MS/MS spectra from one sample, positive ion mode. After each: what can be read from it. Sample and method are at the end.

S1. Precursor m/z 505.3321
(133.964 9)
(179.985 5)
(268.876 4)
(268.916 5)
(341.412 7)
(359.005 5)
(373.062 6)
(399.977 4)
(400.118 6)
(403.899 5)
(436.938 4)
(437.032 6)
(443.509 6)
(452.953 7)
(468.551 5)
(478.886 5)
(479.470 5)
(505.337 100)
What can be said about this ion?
Tentative composition C24H50NaO9+. This ion alone may not settle the call. Retention 254 s.

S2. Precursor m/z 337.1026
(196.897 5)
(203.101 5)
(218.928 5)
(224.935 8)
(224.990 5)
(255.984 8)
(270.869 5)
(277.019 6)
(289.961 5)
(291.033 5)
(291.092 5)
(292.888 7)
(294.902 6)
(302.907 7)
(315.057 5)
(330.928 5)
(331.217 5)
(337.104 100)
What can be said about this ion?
Tentative composition C18H18NaO5+. This ion alone may not settle the call. Retention 143 s.

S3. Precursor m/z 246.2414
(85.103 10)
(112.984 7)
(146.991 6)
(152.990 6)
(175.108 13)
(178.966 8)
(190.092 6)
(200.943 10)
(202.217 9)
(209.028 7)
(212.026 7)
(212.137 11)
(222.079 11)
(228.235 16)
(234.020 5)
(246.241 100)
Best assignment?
Tentative composition C14H32NO2+. This scan alone may not settle the call. Retention 235 s.

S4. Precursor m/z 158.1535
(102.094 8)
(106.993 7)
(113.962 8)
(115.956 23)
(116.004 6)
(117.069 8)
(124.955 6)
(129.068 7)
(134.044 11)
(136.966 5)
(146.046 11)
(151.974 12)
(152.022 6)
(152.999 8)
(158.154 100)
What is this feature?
The ion is C9H20NO+. This scan alone may not settle the call. Retention 250 s.

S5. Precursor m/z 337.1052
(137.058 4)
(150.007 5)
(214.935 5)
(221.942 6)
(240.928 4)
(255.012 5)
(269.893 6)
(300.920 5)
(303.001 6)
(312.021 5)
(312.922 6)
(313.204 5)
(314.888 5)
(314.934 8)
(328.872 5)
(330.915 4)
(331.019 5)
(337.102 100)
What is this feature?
The ion is C18H18NaO5+. This ion alone may not settle the call. Retention 93 s.

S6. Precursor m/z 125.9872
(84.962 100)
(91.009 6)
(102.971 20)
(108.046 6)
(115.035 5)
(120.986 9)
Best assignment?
Probably not a sample metabolite as such: calcium adduct ion, CaC3H4NO2+. Retention 167 s.

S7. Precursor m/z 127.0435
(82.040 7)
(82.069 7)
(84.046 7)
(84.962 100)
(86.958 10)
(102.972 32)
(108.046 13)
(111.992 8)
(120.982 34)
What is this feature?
No annotation. Retention 134 s.

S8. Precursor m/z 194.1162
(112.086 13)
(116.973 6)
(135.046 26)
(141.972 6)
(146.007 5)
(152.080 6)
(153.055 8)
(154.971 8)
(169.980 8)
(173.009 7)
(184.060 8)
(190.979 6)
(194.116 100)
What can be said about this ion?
Tentative composition C11H16NO2+. This scan alone may not settle the call. Retention 193 s.

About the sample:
Instrument: impact
Run details: method: C18 reverse phase, ESI positive, Maxis Impact HD; run type: blank
Study: Malawi Legume Study
MassIVE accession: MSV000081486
